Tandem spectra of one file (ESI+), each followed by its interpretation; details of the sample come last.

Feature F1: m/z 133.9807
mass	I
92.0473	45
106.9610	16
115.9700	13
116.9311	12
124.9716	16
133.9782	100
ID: Likely inorganic or metal-containing ion. Eluted at 59 s.

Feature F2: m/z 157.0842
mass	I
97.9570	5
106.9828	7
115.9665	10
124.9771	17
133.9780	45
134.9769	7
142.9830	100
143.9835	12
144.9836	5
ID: Likely inorganic or metal-containing ion. Eluted at 61 s.

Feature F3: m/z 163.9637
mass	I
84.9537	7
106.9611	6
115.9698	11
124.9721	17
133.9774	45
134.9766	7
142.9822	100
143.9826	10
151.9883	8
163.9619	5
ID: Likely inorganic or metal-containing ion. This scan alone may not settle the call. Eluted at 63 s.

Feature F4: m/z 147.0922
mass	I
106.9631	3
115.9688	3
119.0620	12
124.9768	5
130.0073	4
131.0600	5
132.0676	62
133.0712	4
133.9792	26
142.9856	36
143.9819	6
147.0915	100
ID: [M+H]+ of C9H10N2; a weak lead is 2-Ethylbenzimidazole, CCc1nc2ccccc2[nH]1 or something close to it. Eluted at 106 s.
Peak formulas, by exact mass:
  147.0915 precursor
  131.0600 C8H7N2+
  119.0620 C7H7N2+
Ranked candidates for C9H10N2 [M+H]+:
  2-Ethylbenzimidazole, CCc1nc2ccccc2[nH]1 0.42
  not listed 0.58

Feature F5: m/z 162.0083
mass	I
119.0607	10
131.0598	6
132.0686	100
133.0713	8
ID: Likely inorganic or metal-containing ion. This scan alone may not settle the call. Eluted at 121 s.

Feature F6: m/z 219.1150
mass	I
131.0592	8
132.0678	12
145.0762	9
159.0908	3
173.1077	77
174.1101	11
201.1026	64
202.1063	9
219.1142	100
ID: Tentatively 5-(1H-benzimidazol-2-yl)pentanoic acid, O=C(O)CCCCc1nc2ccccc2[nH]1 (C12H14N2O2, [M+H]+). Likely class: Benzimidazoles. Eluted at 124 s.
Peak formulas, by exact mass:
  219.1142 precursor
  201.1026 C12H13N2O+
  173.1077 C11H13N2+
  159.0908 C10H11N2+
  145.0762 C9H9N2+
  131.0592 C8H7N2+
Ranked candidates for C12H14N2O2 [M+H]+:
  5-(1H-benzimidazol-2-yl)pentanoic acid, O=C(O)CCCCc1nc2ccccc2[nH]1 0.54
  5-pyrazolo[1,5-a]pyridin-2-ylpentanoic acid, O=C(O)CCCCc1cc2ccccn2n1 0.03
  not listed 0.43

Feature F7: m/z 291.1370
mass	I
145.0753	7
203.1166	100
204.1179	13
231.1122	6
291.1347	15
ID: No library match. Candidate ion formulas, none certain: C15H19N2O4+ 0.25. Eluted at 146 s.

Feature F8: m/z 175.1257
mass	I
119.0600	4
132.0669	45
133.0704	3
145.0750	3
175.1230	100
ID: [M+H]+ of C11H14N2, probably 2-Butyl-1H-benzimidazole, CCCCc1nc2ccccc2[nH]1. Likely class: Benzimidazoles. Eluted at 153 s.
Peak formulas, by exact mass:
  175.1230 precursor
  145.0750 C9H9N2+
  119.0600 C7H7N2+
Ranked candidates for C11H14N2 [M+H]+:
  2-Butyl-1H-benzimidazole, CCCCc1nc2ccccc2[nH]1 0.81
  not listed 0.19
